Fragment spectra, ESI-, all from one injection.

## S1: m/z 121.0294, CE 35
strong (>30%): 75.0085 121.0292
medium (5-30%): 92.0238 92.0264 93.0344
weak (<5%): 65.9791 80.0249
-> Composition C7H5O2-; not identified further. A better scan would help confirm this. It comes off at 2.0 min.

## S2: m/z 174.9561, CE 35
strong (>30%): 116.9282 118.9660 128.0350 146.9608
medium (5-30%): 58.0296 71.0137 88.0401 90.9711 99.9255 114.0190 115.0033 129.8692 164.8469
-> Likely inorganic or metal-containing ion. It comes off at 2.0 min.

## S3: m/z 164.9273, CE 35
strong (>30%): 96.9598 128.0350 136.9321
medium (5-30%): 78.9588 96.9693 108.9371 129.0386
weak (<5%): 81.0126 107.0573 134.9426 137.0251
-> Likely inorganic or metal-containing ion. The spectrum may be mixed. It comes off at 2.0 min.

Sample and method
Organism or sample type: Homo sapiens
MS platform: Thermo Fusion Tribrid Orbitrap
Study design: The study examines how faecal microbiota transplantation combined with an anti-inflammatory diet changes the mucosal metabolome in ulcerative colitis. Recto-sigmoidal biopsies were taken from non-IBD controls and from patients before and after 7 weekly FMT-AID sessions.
Sample metadata: clinical group: non-IBD control; material: colon biopsy; treatment: none (non-IBD control); factor: Control; sample source: Biopsy
Study: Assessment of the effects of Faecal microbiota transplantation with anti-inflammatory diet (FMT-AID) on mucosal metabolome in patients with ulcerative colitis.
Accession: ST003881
